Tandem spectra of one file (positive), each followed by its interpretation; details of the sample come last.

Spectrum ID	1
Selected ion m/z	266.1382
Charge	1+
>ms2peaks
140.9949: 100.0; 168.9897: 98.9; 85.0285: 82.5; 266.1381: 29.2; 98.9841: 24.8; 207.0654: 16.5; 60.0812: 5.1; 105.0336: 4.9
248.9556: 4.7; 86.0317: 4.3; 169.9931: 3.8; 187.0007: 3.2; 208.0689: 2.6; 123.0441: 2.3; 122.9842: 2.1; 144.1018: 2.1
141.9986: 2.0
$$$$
Ion formula C14H20NO4+; adduct and structure open. Much of the strong signal is not assigned to this ion. RT = 114 s

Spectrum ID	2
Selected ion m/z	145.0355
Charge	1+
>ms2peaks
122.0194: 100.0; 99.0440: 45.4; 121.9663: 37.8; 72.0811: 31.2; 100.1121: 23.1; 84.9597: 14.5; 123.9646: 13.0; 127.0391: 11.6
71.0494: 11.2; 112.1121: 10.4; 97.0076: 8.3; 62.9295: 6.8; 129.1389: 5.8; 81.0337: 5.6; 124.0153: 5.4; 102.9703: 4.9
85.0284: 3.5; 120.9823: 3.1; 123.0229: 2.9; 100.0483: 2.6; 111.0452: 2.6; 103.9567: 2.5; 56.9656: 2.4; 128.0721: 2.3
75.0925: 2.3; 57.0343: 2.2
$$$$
No formula scored well. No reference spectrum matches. RT = 115 s

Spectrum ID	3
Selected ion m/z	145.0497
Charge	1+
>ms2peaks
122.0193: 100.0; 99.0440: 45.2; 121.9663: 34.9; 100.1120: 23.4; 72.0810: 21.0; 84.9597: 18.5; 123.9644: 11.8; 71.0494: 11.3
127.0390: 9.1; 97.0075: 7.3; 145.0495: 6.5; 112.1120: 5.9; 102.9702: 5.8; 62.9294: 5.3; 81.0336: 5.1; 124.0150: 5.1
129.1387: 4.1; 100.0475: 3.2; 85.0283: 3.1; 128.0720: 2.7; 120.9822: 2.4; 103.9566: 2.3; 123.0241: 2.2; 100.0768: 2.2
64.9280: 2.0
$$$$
Ion formula C6H9O4+; adduct and structure open. Much of the strong signal is not assigned to this ion. RT = 131 s

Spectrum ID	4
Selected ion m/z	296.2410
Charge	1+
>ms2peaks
59.0496: 100.0 C3H7O+; 117.0910: 45.3 C6H13O2+; 251.1849: 38.6 C12H27O5+; 136.0620: 10.8; 175.1329: 9.7; 252.1931: 6.6; 57.0343: 4.7 C3H5O+; 118.0955: 3.6
232.9295: 3.0; 60.0532: 2.3
$$$$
Tentative composition C14H34NO5+. RT = 146 s.
Ranked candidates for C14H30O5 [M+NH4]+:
0.27 CCOCC(C)OCC(C)OCC(C)OCC(C)O
0.08 2-[2-[2-(2-ethoxypropoxy)propoxy]propoxy]propan-1-ol, CCOC(C)COC(C)COC(C)COC(C)CO
0.03 CCOCCCOCCCOCCCOCCCO (in silico)
0.62 something else

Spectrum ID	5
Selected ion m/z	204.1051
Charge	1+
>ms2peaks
100.1120: 100.0 C6H14N+; 187.0789: 91.0 C9H15O2S+; 204.1052: 63.0 C9H18NO2S+ (precursor); 160.0757: 61.6; 188.0732: 55.6 C8H14NO2S+; 81.0700: 55.0 C6H9+; 146.0602: 49.9; 118.0652: 49.6 C8H8N+
130.0653: 43.1; 112.1122: 42.5 C7H14N+; 129.1387: 40.6; 158.0997: 35.8 C8H16NS+; 170.0602: 21.3; 58.9954: 20.5 C2H3S+; 76.0218: 20.1 C2H6NS+; 115.0576: 18.0 C6H11S+
105.0007: 16.2 C3H5O2S+; 86.9900: 15.9 C3H3OS+; 73.0115: 13.6 C3H5S+; 55.0551: 10.9 C4H7+; 83.0864: 9.9 C6H11+; 141.0748: 9.3; 116.0540: 8.7 C5H10NS+; 144.0828: 8.5
130.1435: 7.9; 101.1159: 5.6; 84.9603: 4.9; 113.1163: 4.9; 132.0822: 4.8; 113.9650: 4.3; 55.0186: 4.2 C3H3O+; 139.9833: 3.9
142.1239: 3.4; 159.1055: 3.3; 61.0113: 2.9; 60.0451: 2.8
$$$$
Tentatively 2-pentyl-1,3-thiazolidine-4-carboxylic acid, CCCCCC1NC(C(=O)O)CS1 (C9H17NO2S, [M+H]+). Class: Carboxylic acids and derivatives. RT = 148 s.
Ranked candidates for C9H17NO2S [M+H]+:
0.51 2-pentyl-1,3-thiazolidine-4-carboxylic acid, CCCCCC1NC(C(=O)O)CS1
0.07 2-pentan-2-yl-1,3-thiazolidine-4-carboxylic acid, CCCC(C)C1NC(C(=O)O)CS1
0.42 something else

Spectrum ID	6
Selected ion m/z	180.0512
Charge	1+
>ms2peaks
132.0479: 100.0 C5H10NOS+; 180.0511: 97.1 C6H14NOS2+ (precursor); 102.0372: 16.2 C4H8NS+; 76.0217: 13.2 C2H6NS+; 104.0527: 11.7 C4H10NS+; 176.9807: 10.4; 58.0655: 10.2 C3H8N+; 174.9849: 8.4
86.0601: 8.2 C4H8NO+; 111.9683: 8.2; 133.0518: 5.7; 61.0110: 5.5 C2H5S+; 129.9790: 5.3; 59.9907: 4.9 CH2NS+; 104.0175: 4.6 C3H6NOS+; 121.0661: 3.2
$$$$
Tentative composition C6H14NOS2+. RT = 149 s.
Ranked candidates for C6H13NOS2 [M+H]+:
0.19 N-ethyl-N-[methylsulfanyl(sulfinyl)methyl]ethanamine, CCN(CC)C(SC)=S=O
0.81 something else

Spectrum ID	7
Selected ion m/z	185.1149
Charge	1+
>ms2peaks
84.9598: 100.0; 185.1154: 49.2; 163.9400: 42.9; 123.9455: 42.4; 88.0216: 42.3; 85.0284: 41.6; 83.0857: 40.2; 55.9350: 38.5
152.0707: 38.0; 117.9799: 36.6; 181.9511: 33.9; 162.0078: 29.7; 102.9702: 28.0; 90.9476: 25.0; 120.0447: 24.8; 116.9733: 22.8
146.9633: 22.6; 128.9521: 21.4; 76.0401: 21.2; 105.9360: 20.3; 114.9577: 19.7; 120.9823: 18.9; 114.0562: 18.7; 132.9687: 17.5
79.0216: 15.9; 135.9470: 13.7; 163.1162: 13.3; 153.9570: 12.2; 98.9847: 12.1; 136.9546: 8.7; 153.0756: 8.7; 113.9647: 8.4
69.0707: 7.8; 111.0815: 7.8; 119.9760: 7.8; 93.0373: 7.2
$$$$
No formula scored well. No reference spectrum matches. RT = 152 s

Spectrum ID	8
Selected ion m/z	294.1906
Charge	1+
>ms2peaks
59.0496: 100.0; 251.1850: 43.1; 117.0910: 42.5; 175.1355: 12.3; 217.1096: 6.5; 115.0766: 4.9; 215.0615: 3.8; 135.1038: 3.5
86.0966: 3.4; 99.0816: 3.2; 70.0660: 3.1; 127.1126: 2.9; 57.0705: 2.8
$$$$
Neutral losses: HNCO to 251.1850. Formula candidates: C13H28NO6+ 0.69. Assuming C13H28NO6+: assigned ions: 251.1850 C12H27O5+, 117.0910 C6H13O2+, 59.0496 C3H7O+. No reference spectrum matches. RT = 153 s

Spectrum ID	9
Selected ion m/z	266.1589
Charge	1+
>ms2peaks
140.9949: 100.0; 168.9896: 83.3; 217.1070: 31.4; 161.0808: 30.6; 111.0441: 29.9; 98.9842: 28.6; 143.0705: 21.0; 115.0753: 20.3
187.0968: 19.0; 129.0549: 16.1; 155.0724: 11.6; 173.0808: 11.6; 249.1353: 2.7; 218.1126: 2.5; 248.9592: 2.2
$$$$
C11H24NO6+; most likely C11H20O6 as [M+NH4]+. No structure assigned. Much of the strong signal is not assigned to this ion. RT = 154 s

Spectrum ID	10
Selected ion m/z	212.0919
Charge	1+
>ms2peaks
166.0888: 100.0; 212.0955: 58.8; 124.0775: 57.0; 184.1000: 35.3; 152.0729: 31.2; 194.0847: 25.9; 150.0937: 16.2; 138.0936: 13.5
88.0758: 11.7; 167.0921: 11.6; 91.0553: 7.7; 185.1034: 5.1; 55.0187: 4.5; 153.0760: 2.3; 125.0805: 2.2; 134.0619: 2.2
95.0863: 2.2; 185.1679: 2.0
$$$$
Fragments with one fitting formula: 91.0553 C7H7+, 88.0758 C4H10NO+. No formula scored well. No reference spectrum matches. RT = 155 s

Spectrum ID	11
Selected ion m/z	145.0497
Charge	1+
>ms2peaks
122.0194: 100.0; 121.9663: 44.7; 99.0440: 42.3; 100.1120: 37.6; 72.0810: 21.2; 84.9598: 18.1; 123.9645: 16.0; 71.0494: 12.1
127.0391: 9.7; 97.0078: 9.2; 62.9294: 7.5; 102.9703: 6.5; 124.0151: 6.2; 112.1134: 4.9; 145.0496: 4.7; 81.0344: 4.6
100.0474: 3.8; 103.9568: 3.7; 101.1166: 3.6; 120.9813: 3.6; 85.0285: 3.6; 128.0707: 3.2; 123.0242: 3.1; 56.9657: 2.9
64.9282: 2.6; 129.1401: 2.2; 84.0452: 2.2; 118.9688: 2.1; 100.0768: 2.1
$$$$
Ion formula C6H9O4+; adduct and structure open. Much of the strong signal is not assigned to this ion. RT = 156 s

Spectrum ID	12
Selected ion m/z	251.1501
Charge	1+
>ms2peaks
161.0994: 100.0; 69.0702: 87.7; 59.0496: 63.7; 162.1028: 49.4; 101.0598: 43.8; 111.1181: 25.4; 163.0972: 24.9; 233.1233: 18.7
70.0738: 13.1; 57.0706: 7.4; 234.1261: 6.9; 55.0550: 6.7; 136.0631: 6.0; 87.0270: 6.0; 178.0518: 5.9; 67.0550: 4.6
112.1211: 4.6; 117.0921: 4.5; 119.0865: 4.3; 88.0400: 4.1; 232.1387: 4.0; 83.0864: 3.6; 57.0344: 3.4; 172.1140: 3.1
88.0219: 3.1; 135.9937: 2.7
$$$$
Fragments with one fitting formula: 111.1181 C8H15+, 69.0702 C5H9+, 59.0496 C3H7O+, 57.0706 C4H9+, 55.0550 C4H7+. No formula scored well. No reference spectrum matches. RT = 157 s

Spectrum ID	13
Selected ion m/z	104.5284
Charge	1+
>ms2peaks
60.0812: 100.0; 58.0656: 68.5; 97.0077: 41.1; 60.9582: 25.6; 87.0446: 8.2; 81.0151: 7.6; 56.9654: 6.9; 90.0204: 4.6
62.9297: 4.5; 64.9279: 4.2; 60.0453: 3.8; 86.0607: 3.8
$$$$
No formula scored well. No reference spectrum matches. RT = 158 s

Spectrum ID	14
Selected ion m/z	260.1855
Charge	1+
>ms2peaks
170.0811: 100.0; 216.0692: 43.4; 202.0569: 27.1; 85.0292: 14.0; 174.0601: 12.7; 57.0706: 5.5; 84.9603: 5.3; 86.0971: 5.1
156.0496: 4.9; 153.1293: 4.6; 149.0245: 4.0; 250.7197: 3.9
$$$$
Tentative composition C13H26NO4+. A better scan would help confirm this. Much of the strong signal is not assigned to this ion. RT = 163 s

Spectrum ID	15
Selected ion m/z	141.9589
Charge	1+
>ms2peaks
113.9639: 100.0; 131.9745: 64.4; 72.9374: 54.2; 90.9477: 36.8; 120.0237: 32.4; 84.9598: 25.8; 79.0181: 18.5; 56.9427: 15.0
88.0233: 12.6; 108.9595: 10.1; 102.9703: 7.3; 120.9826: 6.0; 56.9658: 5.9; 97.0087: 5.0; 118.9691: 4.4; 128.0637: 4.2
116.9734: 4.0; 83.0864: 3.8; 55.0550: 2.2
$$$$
Likely inorganic or metal-containing ion. RT = 163 s

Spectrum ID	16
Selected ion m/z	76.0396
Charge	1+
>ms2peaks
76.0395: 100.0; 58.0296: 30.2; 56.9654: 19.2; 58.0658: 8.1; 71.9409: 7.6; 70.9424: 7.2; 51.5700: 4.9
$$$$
C2H6NO2+; most likely C2H5NO2 as [M+H]+. No structure assigned. RT = 164 s

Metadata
Source: Mus musculus
MS platform: Q-Exactive
Preparation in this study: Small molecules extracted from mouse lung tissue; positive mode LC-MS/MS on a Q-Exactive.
Medium: high-fat diet
Method: positive mode LC-MS/MS, Q-Exactive
Latitude and longitude as deposited: 32.84 N, 117.26 W
Material: lung tissue
Genotype: LDLR knockout
Treatment: air control
Setting: On counter
Time: 6 weeks
Title: Mouse Lung Tissue Extract
Accession: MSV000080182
